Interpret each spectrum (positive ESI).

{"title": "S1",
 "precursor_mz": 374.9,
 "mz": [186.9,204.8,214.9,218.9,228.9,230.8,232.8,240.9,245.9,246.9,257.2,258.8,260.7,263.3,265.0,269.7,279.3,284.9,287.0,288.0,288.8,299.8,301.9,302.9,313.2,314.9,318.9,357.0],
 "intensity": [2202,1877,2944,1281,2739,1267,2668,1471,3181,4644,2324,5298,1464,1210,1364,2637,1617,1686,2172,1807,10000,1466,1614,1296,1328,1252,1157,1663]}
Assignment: Reads as inorganic or metal-containing ion. (p = 0.65). Retention time: 3.9 min.

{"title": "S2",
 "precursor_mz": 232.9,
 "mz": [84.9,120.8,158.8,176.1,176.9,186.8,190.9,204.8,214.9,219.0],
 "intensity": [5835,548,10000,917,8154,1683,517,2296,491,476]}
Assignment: Reads as inorganic or metal-containing ion. (p = 0.65). Retention time: 3.9 min.

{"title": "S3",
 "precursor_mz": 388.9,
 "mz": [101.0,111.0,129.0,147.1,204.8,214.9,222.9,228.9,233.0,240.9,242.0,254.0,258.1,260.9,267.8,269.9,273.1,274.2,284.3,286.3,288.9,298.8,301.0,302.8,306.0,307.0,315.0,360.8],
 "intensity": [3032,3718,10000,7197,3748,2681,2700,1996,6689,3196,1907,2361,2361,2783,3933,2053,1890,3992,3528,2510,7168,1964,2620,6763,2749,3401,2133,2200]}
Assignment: Reads as inorganic or metal-containing ion. (p = 0.65). Retention time: 3.9 min.

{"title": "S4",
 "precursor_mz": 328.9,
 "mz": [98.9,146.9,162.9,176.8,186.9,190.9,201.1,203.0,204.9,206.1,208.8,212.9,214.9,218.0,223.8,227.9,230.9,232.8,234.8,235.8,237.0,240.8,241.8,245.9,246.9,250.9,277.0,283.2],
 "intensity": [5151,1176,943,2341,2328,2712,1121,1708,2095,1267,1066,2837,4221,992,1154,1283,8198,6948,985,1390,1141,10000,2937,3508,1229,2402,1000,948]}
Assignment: Reads as inorganic or metal-containing ion. (p = 0.65). Retention time: 4.0 min.

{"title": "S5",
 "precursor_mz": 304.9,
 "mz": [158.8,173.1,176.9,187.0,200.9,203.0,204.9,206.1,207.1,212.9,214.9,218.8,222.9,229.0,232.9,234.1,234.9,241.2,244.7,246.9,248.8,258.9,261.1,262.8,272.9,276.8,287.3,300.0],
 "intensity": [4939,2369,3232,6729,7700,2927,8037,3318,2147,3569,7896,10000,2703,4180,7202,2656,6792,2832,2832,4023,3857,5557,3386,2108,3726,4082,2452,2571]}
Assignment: Reads as inorganic or metal-containing ion. (p = 0.65). Retention time: 3.9 min.

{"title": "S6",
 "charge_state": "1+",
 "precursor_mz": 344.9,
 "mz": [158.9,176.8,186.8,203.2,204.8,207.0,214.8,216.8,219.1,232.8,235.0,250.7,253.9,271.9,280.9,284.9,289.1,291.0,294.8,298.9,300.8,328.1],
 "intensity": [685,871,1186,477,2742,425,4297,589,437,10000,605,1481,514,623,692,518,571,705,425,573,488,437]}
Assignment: Reads as inorganic or metal-containing ion. (p = 0.65). Retention time: 4.0 min.

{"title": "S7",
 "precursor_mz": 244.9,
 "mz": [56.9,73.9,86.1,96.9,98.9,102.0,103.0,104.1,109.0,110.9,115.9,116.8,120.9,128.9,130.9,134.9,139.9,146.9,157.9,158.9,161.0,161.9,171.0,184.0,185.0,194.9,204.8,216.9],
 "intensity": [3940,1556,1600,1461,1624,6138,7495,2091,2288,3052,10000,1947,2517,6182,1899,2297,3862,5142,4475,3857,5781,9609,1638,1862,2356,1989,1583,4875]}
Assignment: Reads as inorganic or metal-containing ion. (p = 0.65). Retention time: 3.9 min.

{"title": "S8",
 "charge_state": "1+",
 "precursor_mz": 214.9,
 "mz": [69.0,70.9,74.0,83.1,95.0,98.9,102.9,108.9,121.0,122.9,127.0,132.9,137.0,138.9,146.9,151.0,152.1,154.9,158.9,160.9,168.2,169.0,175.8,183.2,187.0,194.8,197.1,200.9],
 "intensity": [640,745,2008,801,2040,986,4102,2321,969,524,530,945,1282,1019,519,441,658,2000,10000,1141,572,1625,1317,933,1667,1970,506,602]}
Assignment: Reads as inorganic or metal-containing ion. (p = 0.65). Retention time: 3.9 min.

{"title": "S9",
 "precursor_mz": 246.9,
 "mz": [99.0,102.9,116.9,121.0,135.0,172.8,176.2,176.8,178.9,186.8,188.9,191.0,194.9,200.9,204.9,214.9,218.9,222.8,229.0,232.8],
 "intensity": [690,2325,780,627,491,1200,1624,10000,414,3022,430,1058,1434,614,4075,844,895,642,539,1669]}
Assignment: Reads as inorganic or metal-containing ion. (p = 0.65). Retention time: 4.0 min.

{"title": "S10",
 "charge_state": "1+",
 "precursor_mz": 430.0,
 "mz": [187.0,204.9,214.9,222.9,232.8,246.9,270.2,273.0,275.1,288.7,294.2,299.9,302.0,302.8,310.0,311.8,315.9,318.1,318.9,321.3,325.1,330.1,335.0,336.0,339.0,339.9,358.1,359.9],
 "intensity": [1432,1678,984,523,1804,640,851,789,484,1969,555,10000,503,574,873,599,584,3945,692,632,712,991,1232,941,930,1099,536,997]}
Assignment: Reads as inorganic or metal-containing ion. (p = 0.65). Retention time: 4.0 min.

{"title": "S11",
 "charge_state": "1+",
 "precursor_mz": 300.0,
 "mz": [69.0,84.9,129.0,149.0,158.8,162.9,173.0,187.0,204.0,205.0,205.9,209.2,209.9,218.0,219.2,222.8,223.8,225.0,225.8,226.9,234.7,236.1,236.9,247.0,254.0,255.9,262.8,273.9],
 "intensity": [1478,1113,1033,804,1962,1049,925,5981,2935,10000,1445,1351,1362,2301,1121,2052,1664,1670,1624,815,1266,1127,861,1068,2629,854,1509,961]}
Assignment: Reads as inorganic or metal-containing ion. (p = 0.65). Retention time: 3.9 min.

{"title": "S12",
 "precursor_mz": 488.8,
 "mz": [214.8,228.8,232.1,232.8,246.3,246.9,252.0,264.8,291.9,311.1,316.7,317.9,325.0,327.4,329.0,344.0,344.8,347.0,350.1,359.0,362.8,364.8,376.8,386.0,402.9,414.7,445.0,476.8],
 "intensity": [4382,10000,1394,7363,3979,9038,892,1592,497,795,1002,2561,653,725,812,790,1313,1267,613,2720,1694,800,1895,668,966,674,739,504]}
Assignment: Reads as inorganic or metal-containing ion. (p = 0.65). Retention time: 3.9 min.

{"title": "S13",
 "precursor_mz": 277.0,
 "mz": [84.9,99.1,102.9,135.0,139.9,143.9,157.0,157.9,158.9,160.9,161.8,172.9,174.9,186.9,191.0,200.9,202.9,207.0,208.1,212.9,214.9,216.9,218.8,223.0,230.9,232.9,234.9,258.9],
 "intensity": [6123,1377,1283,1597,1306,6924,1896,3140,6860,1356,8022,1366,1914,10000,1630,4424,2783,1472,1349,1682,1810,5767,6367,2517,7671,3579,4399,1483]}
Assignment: Reads as inorganic or metal-containing ion. (p = 0.65). Retention time: 3.9 min.

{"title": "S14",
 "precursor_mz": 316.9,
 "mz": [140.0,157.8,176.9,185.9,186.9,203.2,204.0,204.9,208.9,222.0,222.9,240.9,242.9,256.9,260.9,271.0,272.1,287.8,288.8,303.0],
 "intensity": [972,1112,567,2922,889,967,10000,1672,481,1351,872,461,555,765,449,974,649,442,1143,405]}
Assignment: Reads as inorganic or metal-containing ion. (p = 0.65). Retention time: 3.9 min.

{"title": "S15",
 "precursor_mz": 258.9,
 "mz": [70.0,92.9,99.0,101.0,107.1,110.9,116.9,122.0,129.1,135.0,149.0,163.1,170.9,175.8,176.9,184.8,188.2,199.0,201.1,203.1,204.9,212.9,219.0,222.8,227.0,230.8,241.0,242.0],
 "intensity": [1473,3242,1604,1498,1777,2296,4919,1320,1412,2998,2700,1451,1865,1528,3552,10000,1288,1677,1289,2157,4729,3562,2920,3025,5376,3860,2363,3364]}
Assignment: Reads as inorganic or metal-containing ion. (p = 0.65). Retention time: 3.9 min.

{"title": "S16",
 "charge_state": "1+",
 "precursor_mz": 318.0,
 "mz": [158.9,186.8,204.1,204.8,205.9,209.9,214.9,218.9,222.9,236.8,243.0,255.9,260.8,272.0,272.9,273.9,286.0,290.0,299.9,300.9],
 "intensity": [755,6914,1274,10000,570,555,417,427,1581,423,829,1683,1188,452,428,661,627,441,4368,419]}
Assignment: Reads as inorganic or metal-containing ion. (p = 0.65). Retention time: 4.0 min.

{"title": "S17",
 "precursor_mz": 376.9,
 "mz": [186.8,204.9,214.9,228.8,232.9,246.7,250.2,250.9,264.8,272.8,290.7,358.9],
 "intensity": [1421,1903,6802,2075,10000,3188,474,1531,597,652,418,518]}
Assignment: Reads as inorganic or metal-containing ion. (p = 0.65). Retention time: 4.0 min.

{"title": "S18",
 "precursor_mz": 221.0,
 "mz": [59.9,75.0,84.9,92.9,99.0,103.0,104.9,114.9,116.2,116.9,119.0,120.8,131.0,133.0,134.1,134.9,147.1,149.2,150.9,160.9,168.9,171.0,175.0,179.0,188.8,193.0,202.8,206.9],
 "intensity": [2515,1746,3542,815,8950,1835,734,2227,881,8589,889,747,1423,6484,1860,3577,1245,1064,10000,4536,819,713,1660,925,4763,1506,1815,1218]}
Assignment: Reads as inorganic or metal-containing ion. (p = 0.65). Retention time: 4.0 min.

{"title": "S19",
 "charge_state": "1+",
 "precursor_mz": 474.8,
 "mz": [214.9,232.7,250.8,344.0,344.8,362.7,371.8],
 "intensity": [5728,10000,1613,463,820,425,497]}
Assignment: Reads as inorganic or metal-containing ion. (p = 0.65). Retention time: 3.9 min.

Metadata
Source given for the study: grassland soil
MS platform: Orbitrap Fusion
Study design: Water extract of grassland soil from a prairie biological station was analysed by LC-MS as a tutorial dataset.
Preparation in this study: Soil extracted with water; analysed by LC-MS on an Orbitrap Fusion.
This injection: extract: water; method: Orbitrap Fusion; setting: prairie grassland; material: soil
Title: Konza Prairie soil LCMS analysis
Accession: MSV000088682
